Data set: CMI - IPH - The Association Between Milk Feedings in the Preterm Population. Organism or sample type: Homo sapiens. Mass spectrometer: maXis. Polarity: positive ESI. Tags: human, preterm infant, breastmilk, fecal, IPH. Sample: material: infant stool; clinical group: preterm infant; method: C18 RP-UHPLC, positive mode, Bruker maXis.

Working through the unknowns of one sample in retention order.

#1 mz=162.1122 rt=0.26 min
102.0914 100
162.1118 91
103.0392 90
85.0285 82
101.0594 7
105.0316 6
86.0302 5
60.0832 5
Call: Losses from the precursor: C3H9N to 103.0392, C2H4O2 to 102.0914. Candidate ion formulas, none certain: C7H16NO3+, score 0.82. Assuming C7H16NO3+: fragments: 103.0392 C4H7O3+, 102.0914 C5H12NO+, 101.0594 C5H9O2+, 85.0285 C4H5O2+.

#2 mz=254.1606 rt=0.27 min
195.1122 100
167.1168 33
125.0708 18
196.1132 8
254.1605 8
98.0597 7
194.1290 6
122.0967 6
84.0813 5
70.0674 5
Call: Tentatively Verpacamide A, NC(N)=NCCCC1NC(=O)C2CCCN2C1=O or a related isomer (C11H19N5O2, [M+H]+). Likely class: Carboxylic acids and derivatives. Estimated probability 0.68.
Structure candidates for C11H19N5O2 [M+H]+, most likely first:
  Verpacamide A, NC(N)=NCCCC1NC(=O)C2CCCN2C1=O: 0.68
  none of these: 0.32
Assigned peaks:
  254.1605 = C11H20N5O2+ precursor
  195.1122 = C8H13N5O+•
  194.1290 = C10H16N3O+ (loss of CH4N2O)
  167.1168 = C7H13N5+•
  122.0967 = C8H12N+ (loss of C3H8N4O2)
  84.0813 = C5H10N+ (loss of C6H10N4O2)

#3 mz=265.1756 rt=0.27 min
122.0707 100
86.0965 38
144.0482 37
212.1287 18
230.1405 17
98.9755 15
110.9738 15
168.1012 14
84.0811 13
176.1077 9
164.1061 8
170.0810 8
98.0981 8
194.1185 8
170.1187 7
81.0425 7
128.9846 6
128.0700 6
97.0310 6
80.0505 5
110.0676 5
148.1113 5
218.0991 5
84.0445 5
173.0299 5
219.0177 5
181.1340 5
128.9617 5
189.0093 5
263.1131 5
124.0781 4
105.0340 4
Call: Best ion formula, uncertain: C11H25N2O5+. Much of the strong signal is not assigned to this ion.

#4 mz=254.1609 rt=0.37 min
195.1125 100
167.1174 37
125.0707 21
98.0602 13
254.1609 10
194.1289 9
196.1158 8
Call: Tentatively Verpacamide A, NC(N)=NCCCC1NC(=O)C2CCCN2C1=O or a related isomer (C11H19N5O2, [M+H]+). Likely class: Carboxylic acids and derivatives. Estimated probability 0.68.
Structure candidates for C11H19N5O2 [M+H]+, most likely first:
  Verpacamide A, NC(N)=NCCCC1NC(=O)C2CCCN2C1=O: 0.68
  none of these: 0.32
Assigned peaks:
  254.1609 = C11H20N5O2+ precursor
  195.1125 = C8H13N5O+•
  194.1289 = C10H16N3O+ (loss of CH4N2O)
  167.1174 = C7H13N5+•
  98.0602 = C5H8NO+ (loss of C6H12N4O)

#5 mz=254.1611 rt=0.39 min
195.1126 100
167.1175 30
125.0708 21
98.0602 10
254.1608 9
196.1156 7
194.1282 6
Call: Tentatively Verpacamide A, NC(N)=NCCCC1NC(=O)C2CCCN2C1=O or a related isomer (C11H19N5O2, [M+H]+). Likely class: Carboxylic acids and derivatives. Estimated probability 0.68.
Structure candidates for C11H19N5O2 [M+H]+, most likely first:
  Verpacamide A, NC(N)=NCCCC1NC(=O)C2CCCN2C1=O: 0.68
  none of these: 0.32
Assigned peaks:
  254.1608 = C11H20N5O2+ precursor
  195.1126 = C8H13N5O+•
  167.1175 = C7H13N5+•
  98.0602 = C5H8NO+ (loss of C6H12N4O)

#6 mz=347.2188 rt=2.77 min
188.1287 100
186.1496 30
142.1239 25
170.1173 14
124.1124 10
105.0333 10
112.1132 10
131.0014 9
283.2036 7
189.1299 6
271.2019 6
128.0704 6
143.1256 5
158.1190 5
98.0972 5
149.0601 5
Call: Ion C16H31N2O6+, likely [M+H]+ of C16H30N2O6; structure open. Likely class: Carboxylic acids and derivatives. Estimated probability 0.88.
Assigned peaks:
  283.2036 = C15H27N2O3+ (loss of CH2O2 + H2O)
  271.2019 = C14H27N2O3+ (loss of C2H4O3)
  188.1287 = C9H18NO3+ (loss of C7H13NO3)
  186.1496 = C10H20NO2+ (loss of C6H11NO4)
  158.1190 = C8H16NO2+ (loss of C8H15NO4)
  149.0601 = C9H9O2+ (loss of C7H22N2O4)
  142.1239 = C8H16NO+
  124.1124 = C8H14N+
  112.1132 = C7H14N+
  105.0333 = C7H5O+
  98.0972 = C6H12N+

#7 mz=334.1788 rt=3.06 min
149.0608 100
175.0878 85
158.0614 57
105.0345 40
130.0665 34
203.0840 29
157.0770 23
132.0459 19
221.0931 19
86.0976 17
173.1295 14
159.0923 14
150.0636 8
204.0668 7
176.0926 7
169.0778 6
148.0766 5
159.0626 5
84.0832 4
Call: Small ions: 159.0923 C10H11N2+, 157.0770 C10H9N2+, 130.0665 C9H8N+, 86.0976 C5H12N+.

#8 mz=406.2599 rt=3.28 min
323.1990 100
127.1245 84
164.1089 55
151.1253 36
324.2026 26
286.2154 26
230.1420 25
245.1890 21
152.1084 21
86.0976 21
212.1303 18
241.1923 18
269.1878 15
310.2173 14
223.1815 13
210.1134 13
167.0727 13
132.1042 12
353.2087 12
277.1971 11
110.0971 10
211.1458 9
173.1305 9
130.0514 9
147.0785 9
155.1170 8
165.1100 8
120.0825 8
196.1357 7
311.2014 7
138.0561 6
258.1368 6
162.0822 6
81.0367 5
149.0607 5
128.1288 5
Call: Small ions: 164.1089 C10H14NO+, 130.0514 C5H8NO3+, 127.1245 C7H15N2+, 120.0825 C8H10N+, 110.0971 C7H12N+, 86.0976 C5H12N+.

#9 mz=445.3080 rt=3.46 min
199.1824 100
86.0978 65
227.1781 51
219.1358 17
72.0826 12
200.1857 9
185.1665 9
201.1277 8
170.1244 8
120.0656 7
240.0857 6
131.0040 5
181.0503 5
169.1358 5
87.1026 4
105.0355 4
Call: Small ions: 120.0656 C4H10NO3+, 86.0978 C5H12N+.

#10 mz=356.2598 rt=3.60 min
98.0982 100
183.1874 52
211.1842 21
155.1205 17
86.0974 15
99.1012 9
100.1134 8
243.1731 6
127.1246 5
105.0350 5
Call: Small ions: 127.1246 C7H15N2+, 100.1134 C6H14N+, 98.0982 C6H12N+, 86.0974 C5H12N+.

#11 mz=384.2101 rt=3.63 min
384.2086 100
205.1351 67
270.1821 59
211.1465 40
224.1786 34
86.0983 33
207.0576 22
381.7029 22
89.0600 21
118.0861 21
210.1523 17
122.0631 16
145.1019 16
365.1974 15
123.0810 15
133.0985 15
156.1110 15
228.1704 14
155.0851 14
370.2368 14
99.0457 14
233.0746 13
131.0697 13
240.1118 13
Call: Small ions: 145.1019 C11H13+, 118.0861 C5H12NO2+, 99.0457 C5H7O2+, 89.0600 C4H9O2+.

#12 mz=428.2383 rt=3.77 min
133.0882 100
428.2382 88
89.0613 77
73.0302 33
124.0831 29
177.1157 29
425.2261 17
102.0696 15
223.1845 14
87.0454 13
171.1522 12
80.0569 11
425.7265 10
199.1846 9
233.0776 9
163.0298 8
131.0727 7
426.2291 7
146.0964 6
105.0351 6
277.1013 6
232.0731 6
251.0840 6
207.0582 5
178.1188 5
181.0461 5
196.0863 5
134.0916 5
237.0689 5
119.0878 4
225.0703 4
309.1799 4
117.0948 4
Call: Small ions: 89.0613 C4H9O2+, 87.0454 C4H7O2+.

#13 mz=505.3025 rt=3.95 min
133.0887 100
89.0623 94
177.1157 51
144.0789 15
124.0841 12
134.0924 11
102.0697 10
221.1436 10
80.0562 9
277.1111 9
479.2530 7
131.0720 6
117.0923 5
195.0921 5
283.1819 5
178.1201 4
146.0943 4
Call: Small ions: 131.0720 C6H11O3+, 117.0923 C6H13O2+.

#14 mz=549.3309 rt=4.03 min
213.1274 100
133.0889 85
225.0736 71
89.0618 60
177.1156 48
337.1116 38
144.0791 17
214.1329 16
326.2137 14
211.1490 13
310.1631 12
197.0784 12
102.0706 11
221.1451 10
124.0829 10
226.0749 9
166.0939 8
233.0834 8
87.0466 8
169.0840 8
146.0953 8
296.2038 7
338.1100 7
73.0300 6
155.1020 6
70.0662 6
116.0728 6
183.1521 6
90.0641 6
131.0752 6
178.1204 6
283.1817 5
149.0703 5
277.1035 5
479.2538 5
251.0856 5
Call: Small ions: 73.0300 C3H5O2+, 70.0662 C4H8N+.

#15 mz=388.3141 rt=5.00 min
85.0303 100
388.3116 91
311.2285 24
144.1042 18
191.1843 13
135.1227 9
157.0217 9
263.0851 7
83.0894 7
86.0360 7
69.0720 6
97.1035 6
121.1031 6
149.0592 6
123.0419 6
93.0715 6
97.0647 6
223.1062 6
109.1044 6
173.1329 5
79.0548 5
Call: Small ions: 121.1031 C9H13+, 93.0715 C7H9+.

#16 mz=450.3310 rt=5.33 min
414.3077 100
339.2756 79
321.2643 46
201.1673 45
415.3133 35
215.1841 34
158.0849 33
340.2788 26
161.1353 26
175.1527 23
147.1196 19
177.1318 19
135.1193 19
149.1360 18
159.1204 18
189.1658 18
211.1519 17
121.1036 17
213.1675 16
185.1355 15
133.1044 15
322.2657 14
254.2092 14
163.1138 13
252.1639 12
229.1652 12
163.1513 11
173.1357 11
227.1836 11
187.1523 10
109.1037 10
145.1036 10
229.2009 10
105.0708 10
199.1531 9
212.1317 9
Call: Small ions: 163.1138 C11H15O+, 105.0708 C8H9+.
